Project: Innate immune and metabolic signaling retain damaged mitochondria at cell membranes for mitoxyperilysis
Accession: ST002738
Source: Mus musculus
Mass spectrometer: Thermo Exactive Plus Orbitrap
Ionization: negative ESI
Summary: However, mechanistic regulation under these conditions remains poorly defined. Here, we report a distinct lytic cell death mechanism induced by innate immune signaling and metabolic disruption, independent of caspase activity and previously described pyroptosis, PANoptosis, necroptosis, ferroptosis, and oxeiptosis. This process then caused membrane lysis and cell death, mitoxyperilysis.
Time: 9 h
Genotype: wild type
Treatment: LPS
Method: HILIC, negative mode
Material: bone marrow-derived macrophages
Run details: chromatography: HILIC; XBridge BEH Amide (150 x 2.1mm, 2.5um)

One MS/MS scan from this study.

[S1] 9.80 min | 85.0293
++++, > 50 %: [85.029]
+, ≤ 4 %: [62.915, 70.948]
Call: The ion is C4H5O2-. Another ion of the same compound would help confirm this.
